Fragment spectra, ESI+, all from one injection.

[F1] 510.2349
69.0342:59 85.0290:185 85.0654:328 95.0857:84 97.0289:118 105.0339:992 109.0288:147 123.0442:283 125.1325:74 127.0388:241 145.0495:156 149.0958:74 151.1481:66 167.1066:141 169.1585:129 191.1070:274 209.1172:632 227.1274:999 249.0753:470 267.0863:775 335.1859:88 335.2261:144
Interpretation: Likely formula C25H32O10 ([M+NH4]+, ion C25H36NO10+). This scan alone may not settle the call. tR 5.7 min.
Peaks: 335.2261 C23H29NO+•; 335.1859 C19H27O5+; 267.0863 C13H15O6+; 249.0753 C13H13O5+; 227.1274 C12H19O4+; 209.1172 C12H17O3+; 191.1070 C12H15O2+; 169.1585 C11H21O+; 167.1066 C10H15O2+; 151.1481 C11H19+; 149.0958 C10H13O+; 145.0495 C6H9O4+; 127.0388 C6H7O3+; 125.1325 C9H17+; 123.0442 C7H7O2+; 109.0288 C6H5O2+; 105.0339 C7H5O+; 97.0289 C5H5O2+; 95.0857 C7H11+; 85.0654 C5H9O+; 85.0290 C4H5O2+; 69.0342 C4H5O+

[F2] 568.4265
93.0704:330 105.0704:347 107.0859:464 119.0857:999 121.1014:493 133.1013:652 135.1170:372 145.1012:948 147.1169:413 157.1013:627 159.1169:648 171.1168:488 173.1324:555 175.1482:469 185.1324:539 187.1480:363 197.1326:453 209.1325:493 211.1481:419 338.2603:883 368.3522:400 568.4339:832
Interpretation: Fragments with one fitting formula: 173.1324 C13H17+, 171.1168 C13H15+, 159.1169 C12H15+, 157.1013 C12H13+, 147.1169 C11H15+, 145.1012 C11H13+, 135.1170 C10H15+, 133.1013 C10H13+, 121.1014 C9H13+, 119.0857 C9H11+, 107.0859 C8H11+, 105.0704 C8H9+, 93.0704 C7H9+. Ranked ion formulas (unconfirmed): C38H54N3O+, score 0.16. tR 7.8 min.

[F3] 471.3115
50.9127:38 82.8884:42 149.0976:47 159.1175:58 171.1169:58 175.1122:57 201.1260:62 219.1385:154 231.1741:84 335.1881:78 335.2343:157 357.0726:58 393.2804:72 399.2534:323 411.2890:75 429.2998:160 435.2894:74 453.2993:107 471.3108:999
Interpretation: Tentative composition C29H43O5+. tR 5.7 min.
Peaks: 471.3108 C29H43O5+ precursor; 453.2993 C29H41O4+ loss of H2O; 435.2894 C29H39O3+ loss of 2 H2O; 429.2998 C27H41O4+ loss of C2H2O; 411.2890 C27H39O3+ loss of C2H4O2; 399.2534 C25H35O4+ loss of C4H8O; 393.2804 C27H37O2+ loss of C2H6O3; 231.1741 C16H23O+; 219.1385 C14H19O2+; 175.1122 C12H15O+; 171.1169 C13H15+; 159.1175 C12H15+
Possible structures (probability): antcin K, C=C(CCC(C)C1CCC2C3=C(C(=O)CC21C)C1(C)CCC(O)C(C)(O)C1CC3O)C(C)C(=O)O as [M+H-H2O]+, p=0.17; COC(=O)C1CCC2(C)C(=O)C(C3CCC(C(C)C=CCC(C)C)C3(C)CC=O)=CC3OC32C1 as [M+H]+, p=0.04; something else, p=0.79

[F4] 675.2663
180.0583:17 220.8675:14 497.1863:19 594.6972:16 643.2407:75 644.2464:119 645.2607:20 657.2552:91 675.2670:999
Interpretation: Neutral losses: H2O to 657.2552, CH4O to 643.2407. tR 6.8 min.

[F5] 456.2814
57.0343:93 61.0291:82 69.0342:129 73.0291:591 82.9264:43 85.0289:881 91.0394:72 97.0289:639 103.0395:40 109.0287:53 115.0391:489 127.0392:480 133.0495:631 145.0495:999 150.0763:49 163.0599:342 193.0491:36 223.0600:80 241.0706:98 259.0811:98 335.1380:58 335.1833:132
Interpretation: [M+NH4]+ of C20H38O10; a weak lead is CCCCCCCCOC1OC(COC2OC(C)C(O)C(O)C2O)C(O)C(O)C1O or something close to it. Class: Fatty Acyls. tR 5.9 min.
Peaks: 241.0706 C11H13O6+; 223.0600 C11H11O5+; 163.0599 C6H11O5+; 150.0763 C5H12NO4+; 145.0495 C6H9O4+; 133.0495 C5H9O4+; 127.0392 C6H7O3+; 115.0391 C5H7O3+; 109.0287 C6H5O2+; 97.0289 C5H5O2+; 91.0394 C3H7O3+; 85.0289 C4H5O2+; 73.0291 C3H5O2+; 69.0342 C4H5O+; 61.0291 C2H5O2+; 57.0343 C3H5O+

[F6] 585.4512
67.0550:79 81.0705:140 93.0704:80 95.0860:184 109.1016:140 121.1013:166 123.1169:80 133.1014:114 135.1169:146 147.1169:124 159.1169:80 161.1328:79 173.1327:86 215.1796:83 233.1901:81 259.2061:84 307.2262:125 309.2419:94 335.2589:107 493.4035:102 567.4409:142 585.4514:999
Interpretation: Tentative composition C37H61O5+. tR 7.4 min.
Peaks: 585.4514 C37H61O5+ precursor; 567.4409 C37H59O4+ loss of H2O; 493.4035 C34H53O2+ loss of C3H8O3; 335.2589 C21H35O3+; 309.2419 C19H33O3+; 307.2262 C19H31O3+; 259.2061 C18H27O+; 233.1901 C16H25O+; 215.1796 C16H23+; 173.1327 C13H17+; 161.1328 C12H17+; 159.1169 C12H15+; 147.1169 C11H15+; 135.1169 C10H15+; 133.1014 C10H13+; 123.1169 C9H15+; 121.1013 C9H13+; 109.1016 C8H13+; 95.0860 C7H11+; 93.0704 C7H9+; 81.0705 C6H9+; 67.0550 C5H7+

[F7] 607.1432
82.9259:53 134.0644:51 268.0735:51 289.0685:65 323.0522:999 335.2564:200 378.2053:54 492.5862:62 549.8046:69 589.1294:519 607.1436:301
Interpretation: Tentative composition C29H28NaO13+. tR 6.1 min.
Peaks: 607.1436 C29H28NaO13+ precursor; 589.1294 C29H26NaO12+ loss of H2O; 323.0522 C16H12NaO6+; 289.0685 C13H14NaO6+

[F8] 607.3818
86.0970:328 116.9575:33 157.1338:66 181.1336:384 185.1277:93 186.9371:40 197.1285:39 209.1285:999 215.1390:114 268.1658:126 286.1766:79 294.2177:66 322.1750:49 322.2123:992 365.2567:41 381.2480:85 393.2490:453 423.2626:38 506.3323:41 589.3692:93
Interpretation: Tentative composition C30H51N6O7+. tR 6.5 min.
Peaks: 589.3692 C30H49N6O6+ loss of H2O; 506.3323 C26H44N5O5+; 393.2490 C20H33N4O4+; 322.2123 C17H28N3O3+; 294.2177 C16H28N3O2+; 286.1766 C13H24N3O4+; 268.1658 C13H22N3O3+; 215.1390 C10H19N2O3+; 209.1285 C11H17N2O2+; 185.1277 C9H17N2O2+; 181.1336 C10H17N2O+; 157.1338 C8H17N2O+; 86.0970 C5H12N+
Possible structures for C30H50N6O7 [M+H]+ (probability): fusahexin, CC(C)CC1NC(=O)C(C)NC(=O)C(CC(C)C)NC(=O)C(CC(C)C)NC(=O)C2CCC3OC(C)C(NC1=O)C(=O)N32, p=0.10; CCC(C)C1NC(=O)C2CC=CN2C(=O)C(C(C)O)NC(=O)C(CC(C)C)NC(=O)C(C)NC(=O)C(CC(C)C)NC1=O (in silico), p=0.07; something else, p=0.83

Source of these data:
Species: Amelanchier arborea
MS platform: Orbitrap Fusion
Sample: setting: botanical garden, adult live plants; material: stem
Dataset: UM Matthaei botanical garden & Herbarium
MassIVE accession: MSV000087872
